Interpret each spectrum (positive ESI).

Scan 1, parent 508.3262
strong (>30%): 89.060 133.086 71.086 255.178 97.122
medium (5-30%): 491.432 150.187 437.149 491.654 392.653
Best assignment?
Fragments with one fitting formula: 89.060 C4H9O2+, 71.086 C5H11+. Possible markers: 89.060 (polyethylene glycol unit). No formula scored well. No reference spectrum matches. The spectrum may be mixed. RT 6.1 min. Collision energy 35.

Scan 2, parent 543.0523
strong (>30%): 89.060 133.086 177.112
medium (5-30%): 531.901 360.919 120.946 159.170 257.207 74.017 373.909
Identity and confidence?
Fragments with one fitting formula: 89.060 C4H9O2+. Possible markers: 89.060 (polyethylene glycol unit). No formula scored well. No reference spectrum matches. RT 6.2 min. Collision energy 35.

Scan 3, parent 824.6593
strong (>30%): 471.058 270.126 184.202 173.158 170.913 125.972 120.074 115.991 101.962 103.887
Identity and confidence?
Best ion formula, uncertain: C48H90NO9+. This scan alone may not settle the call. Much of the strong signal is not assigned to this ion. RT 6.2 min. Collision energy 35.

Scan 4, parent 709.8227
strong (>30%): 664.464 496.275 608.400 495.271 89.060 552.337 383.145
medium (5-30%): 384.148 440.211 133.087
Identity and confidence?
Fragments with one fitting formula: 89.060 C4H9O2+. Possible markers: 89.060 (polyethylene glycol unit). No formula scored well. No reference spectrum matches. RT 6.3 min. Collision energy 35.

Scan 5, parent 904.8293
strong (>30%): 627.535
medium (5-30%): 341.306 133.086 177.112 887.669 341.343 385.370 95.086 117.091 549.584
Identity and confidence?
Fragments with one fitting formula: 117.091 C6H13O2+, 95.086 C7H11+. No formula scored well. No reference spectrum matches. RT 6.3 min. Collision energy 35.

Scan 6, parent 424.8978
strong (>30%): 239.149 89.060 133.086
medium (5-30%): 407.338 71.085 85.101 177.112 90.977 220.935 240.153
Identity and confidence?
Fragments with one fitting formula: 89.060 C4H9O2+, 85.101 C6H13+, 71.085 C5H11+. Possible markers: 89.060 (polyethylene glycol unit). No formula scored well. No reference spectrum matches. The spectrum may be mixed. RT 6.3 min. Collision energy 35.

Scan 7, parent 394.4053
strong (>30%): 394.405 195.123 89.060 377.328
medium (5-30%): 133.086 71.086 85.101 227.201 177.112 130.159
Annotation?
Fragments with one fitting formula: 130.159 C8H20N+, 89.060 C4H9O2+, 85.101 C6H13+, 71.086 C5H11+. Possible markers: 89.060 (polyethylene glycol unit). No formula scored well. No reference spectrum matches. The spectrum may be mixed. RT 6.4 min. Collision energy 35.

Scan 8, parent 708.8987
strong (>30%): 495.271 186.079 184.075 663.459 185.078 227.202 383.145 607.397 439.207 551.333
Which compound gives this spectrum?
No formula scored well. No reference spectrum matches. The spectrum may be mixed. RT 6.4 min. Collision energy 35.

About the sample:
Sample origin: Homo sapiens
Mass spectrometer: Obitrap ID-X Tribrid
Study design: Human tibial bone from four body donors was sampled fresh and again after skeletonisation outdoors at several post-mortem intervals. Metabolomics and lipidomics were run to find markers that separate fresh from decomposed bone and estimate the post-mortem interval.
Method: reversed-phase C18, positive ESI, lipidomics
Time: 2-10 days (fresh, pre-placement)
Decomposition stage: Fresh
Material: tibial bone
Clinical group: deceased body donor
Project: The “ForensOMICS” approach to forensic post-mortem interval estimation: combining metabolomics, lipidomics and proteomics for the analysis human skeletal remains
